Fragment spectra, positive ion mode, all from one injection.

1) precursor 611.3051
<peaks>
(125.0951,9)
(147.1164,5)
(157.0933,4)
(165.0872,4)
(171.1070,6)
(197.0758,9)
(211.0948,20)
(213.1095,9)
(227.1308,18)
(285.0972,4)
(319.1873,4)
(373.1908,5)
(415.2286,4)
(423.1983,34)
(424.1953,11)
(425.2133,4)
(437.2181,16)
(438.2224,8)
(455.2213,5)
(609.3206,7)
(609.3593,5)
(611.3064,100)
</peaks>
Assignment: Best ion formula, uncertain: C29H48NaO12+. Retention time: 4.9 min.

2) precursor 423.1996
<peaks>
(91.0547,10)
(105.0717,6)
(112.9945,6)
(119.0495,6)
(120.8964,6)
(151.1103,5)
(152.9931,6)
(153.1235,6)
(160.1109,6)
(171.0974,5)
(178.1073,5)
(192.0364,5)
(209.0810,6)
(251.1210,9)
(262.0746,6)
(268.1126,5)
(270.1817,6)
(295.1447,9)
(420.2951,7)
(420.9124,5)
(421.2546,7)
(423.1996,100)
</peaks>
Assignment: Best ion formula, uncertain: C20H32NaO8+. This ion alone may not settle the call. Retention time: 5.0 min.

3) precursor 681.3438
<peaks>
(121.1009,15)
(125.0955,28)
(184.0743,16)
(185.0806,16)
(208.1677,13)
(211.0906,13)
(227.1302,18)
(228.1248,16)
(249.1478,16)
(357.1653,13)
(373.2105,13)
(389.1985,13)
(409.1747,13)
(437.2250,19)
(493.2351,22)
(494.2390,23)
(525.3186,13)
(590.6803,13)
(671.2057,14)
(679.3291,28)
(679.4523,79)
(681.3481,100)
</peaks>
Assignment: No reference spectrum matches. No confident formula. Low-mass fragments fit 121.1009 C9H13+. Retention time: 5.0 min.

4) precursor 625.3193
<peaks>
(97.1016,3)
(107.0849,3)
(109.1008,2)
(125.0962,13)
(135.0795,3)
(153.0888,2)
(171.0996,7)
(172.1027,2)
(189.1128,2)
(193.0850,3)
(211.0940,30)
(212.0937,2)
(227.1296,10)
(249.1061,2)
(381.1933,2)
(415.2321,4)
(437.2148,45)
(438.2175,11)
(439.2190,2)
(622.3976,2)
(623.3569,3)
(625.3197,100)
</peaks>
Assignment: Best ion formula, uncertain: C30H50NaO12+. Retention time: 5.1 min.

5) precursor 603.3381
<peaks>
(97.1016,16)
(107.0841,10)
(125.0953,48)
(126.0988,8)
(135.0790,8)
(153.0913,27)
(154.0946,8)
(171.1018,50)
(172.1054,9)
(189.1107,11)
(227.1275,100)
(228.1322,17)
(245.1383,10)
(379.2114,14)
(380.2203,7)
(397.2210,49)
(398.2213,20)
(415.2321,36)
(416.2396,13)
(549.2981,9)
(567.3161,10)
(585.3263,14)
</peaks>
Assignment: Best ion formula, uncertain: C30H51O12+. Retention time: 5.1 min.

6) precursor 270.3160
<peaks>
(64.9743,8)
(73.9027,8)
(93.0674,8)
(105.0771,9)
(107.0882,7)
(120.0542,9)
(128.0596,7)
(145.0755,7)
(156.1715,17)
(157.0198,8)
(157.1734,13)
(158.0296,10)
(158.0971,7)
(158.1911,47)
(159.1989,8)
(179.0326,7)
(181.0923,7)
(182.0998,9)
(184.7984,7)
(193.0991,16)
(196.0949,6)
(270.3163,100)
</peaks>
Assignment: Best ion formula, uncertain: C18H40N+. Retention time: 5.2 min.

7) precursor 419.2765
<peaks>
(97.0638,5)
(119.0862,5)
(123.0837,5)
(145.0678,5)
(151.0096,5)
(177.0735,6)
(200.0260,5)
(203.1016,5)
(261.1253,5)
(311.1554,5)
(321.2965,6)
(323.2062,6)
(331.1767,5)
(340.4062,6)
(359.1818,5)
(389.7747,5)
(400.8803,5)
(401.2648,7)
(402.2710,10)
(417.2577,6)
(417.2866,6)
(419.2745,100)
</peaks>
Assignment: Best ion formula, uncertain: C23H40NaO5+. Retention time: 5.3 min.

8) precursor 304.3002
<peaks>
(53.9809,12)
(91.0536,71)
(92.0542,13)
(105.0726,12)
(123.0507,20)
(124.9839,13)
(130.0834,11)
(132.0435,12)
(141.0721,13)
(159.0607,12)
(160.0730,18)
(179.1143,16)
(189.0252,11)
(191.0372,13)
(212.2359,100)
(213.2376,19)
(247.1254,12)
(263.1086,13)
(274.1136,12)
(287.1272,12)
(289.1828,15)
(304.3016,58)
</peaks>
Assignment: [M]+ of C21H38N; a weak lead is Benzododecinium, CCCCCCCCCCCC[N+](C)(C)Cc1ccccc1 or something close to it. Some main peaks are unassigned, so the spectrum may be mixed. Retention time: 5.4 min.

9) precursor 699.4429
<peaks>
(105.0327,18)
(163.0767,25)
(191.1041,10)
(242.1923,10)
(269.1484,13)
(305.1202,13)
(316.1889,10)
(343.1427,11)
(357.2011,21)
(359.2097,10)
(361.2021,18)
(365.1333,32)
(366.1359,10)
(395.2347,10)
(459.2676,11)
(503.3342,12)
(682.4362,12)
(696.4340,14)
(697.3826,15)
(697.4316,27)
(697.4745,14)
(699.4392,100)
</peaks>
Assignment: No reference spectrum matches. No confident formula. Retention time: 5.7 min.

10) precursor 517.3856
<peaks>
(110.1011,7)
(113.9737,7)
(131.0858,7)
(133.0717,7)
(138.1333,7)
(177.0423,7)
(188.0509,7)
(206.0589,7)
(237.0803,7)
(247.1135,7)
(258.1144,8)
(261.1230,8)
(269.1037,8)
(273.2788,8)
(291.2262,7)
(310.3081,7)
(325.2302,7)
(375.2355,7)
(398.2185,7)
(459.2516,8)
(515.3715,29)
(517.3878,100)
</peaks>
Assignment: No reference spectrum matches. No confident formula. Low-mass fragments fit 131.0858 C10H11+. Retention time: 5.7 min.

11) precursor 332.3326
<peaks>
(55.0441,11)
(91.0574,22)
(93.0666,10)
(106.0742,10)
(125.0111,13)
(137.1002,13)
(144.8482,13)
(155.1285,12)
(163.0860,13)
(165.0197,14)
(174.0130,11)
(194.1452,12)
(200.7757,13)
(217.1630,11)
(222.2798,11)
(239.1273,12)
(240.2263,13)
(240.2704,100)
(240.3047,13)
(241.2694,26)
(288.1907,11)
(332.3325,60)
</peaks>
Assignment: Best ion formula, uncertain: C23H42N+. Some main peaks are unassigned, so the spectrum may be mixed. Retention time: 5.8 min.

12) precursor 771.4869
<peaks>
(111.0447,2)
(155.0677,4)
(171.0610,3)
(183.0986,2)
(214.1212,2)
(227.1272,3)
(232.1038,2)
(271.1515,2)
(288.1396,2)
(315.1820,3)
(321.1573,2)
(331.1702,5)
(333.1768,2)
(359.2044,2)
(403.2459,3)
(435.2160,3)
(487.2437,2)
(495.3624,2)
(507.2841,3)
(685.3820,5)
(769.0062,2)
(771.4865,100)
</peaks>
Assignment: Main product ions: 331.1702 C23H23O2+, 315.1820 C16H27O6+, 227.1272 C12H19O4+, 155.0677 C6H12NaO3+. Best ion formula, uncertain: C39H72NaO13+. Confidence 0.58. Retention time: 6.0 min.
Ranked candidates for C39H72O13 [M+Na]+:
CCCCCCCCCc1ccc(OCCOCCOCCOCCOCCOCCOCCOCCOCCOCCOCCOCCO)cc1 0.20
CCCCCCCCCc1ccccc1OOCCOCCOCCOCCOCCOCCOCCOCCOCCOCCOCCOCC 0.04
other 0.76

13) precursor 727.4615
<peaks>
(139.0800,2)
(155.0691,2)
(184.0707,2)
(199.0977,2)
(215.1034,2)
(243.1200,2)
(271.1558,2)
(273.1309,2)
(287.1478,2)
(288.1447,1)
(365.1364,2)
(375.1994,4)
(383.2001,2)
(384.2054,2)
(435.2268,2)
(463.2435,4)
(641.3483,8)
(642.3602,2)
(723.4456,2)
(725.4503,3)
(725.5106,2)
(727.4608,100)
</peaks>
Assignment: Best ion formula, uncertain: C39H67O12+. This scan alone may not settle the call. Retention time: 6.0 min.

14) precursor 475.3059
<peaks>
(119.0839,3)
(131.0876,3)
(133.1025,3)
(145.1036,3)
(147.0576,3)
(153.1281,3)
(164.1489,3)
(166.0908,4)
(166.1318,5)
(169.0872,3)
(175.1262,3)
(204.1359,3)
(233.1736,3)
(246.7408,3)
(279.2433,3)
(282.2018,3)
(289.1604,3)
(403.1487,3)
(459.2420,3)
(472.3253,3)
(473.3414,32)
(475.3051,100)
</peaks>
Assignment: Best ion formula, uncertain: C28H43O6+. This scan alone may not settle the call. Retention time: 6.1 min.

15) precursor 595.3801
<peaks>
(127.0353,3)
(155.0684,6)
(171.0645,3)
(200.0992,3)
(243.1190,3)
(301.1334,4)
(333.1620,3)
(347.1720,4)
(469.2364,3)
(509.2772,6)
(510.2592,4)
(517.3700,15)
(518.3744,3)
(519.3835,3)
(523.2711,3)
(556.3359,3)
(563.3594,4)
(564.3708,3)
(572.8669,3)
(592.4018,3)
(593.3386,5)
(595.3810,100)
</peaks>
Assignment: The ion is C31H56NaO9+. This scan alone may not settle the call. Retention time: 6.1 min.

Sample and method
Organism listed for the study: Homo sapiens
Mass spectrometer: maXis
Preparation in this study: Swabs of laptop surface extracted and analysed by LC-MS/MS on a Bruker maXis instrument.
Study design: Swab samples were collected from a laptop surface and analysed by LC-MS/MS to profile surface chemistry.
Setting: laptop surface
Material: laptop surface swab
Dataset: laptop v3
MassIVE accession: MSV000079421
